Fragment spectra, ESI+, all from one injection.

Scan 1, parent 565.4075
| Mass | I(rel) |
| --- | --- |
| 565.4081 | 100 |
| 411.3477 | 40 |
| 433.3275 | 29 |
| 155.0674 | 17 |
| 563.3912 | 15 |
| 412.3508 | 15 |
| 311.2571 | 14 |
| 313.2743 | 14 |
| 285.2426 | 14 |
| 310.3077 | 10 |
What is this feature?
No annotation. Observed at 10.5 min.

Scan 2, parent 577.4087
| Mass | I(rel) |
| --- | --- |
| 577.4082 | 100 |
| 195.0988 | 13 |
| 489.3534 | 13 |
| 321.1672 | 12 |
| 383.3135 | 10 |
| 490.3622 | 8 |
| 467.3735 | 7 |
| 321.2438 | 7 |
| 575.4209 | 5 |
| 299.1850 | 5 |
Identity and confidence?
Best ion formula, uncertain: C32H58NaO7+. Observed at 10.5 min.
Assigned peaks: m/z 195.0988 C9H16NaO3+; m/z 299.1850 C16H27O5+; m/z 321.1672 C16H26NaO5+; m/z 383.3135 C21H44NaO4+; m/z 467.3735 C28H51O5+; m/z 489.3534 C28H50NaO5+ (loss of C4H8O2); m/z 577.4082 precursor

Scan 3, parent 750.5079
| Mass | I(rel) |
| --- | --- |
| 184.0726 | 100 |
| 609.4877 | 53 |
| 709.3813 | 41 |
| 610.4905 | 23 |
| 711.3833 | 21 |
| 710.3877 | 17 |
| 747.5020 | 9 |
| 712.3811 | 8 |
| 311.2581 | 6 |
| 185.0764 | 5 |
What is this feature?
Best ion formula, uncertain: C40H74NNaO8P+. Another ion of the same compound would help confirm this. Observed at 10.4 min.
Assigned peaks: m/z 311.2581 C19H35O3+

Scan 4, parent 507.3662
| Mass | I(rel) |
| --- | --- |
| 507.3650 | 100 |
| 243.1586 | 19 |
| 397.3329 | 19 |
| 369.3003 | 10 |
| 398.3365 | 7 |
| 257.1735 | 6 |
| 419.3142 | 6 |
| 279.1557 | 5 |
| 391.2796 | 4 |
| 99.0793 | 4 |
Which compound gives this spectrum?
Best ion formula, uncertain: C28H52NaO6+. Observed at 10.6 min.
Assigned peaks: m/z 243.1586 C13H23O4+; m/z 279.1557 C14H24NaO4+; m/z 369.3003 C22H41O4+; m/z 507.3650 precursor

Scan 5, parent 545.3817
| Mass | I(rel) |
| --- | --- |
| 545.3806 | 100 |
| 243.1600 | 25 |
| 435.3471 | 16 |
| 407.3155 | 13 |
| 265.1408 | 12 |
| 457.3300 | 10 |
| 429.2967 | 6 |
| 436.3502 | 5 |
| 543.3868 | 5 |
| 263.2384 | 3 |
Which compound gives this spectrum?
Best ion formula, uncertain: C31H54NaO6+. Observed at 10.6 min.
Assigned peaks: m/z 243.1600 C13H23O4+; m/z 265.1408 C13H22NaO4+; m/z 407.3155 C25H43O4+; m/z 429.2967 C25H42NaO4+; m/z 435.3471 C27H47O4+; m/z 545.3806 precursor

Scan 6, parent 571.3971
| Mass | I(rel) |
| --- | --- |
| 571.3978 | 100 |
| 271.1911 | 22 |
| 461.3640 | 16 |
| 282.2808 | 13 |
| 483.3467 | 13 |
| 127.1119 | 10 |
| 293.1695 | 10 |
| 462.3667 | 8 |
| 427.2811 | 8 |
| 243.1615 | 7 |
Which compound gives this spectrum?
Best ion formula, uncertain: C33H56NaO6+. Observed at 10.7 min.
Assigned peaks: m/z 127.1119 C8H15O+; m/z 271.1911 C15H27O4+; m/z 427.2811 C25H40NaO4+; m/z 461.3640 C29H49O4+; m/z 483.3467 C31H47O4+ (loss of C2H9NaO2); m/z 571.3978 precursor

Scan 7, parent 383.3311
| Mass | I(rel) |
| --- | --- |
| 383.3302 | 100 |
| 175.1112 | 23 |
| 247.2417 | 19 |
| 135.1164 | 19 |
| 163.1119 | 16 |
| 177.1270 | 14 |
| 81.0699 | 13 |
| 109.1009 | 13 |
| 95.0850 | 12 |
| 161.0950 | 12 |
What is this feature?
Tentatively CC(C)CCCC(C)C1CCC2C3=CC=C4CC(=O)CCC4(C)C3CCC21C (C27H42O, [M+H]+). Likely class: Steroids and steroid derivatives. Observed at 10.6 min.
Chance of each structure for C27H42O [M+H]+: 63% CC(C)CCCC(C)C1CCC2C3=CC=C4CC(=O)CCC4(C)C3CCC21C; 10% 3,5-cholestadien-7-one, CC(C)CCCC(C)C1CCC2C3C(=O)C=C4C=CCCC4(C)C3CCC12C; 27% none of these
Assigned peaks: m/z 81.0699 C6H9+; m/z 95.0850 C7H11+; m/z 109.1009 C8H13+; m/z 135.1164 C10H15+; m/z 163.1119 C11H15O+; m/z 175.1112 C12H15O+; m/z 177.1270 C12H17O+; m/z 247.2417 C18H31+; m/z 383.3302 precursor

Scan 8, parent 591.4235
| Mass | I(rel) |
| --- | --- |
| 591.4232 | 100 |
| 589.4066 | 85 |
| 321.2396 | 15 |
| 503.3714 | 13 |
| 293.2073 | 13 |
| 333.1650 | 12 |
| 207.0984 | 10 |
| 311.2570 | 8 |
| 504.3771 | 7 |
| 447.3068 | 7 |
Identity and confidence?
Best ion formula, uncertain: C33H60NaO7+. This scan alone may not settle the call. Observed at 10.4 min.

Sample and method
Source given for the study: food metagenome
Acquired on: maXis
Preparation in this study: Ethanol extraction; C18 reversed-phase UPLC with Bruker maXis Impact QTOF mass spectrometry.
Material: food
Extract: ethanol
Method: C18 RP-UPLC, Bruker maXis Impact QTOF
Data set: ONR - Human Diet - QTOF
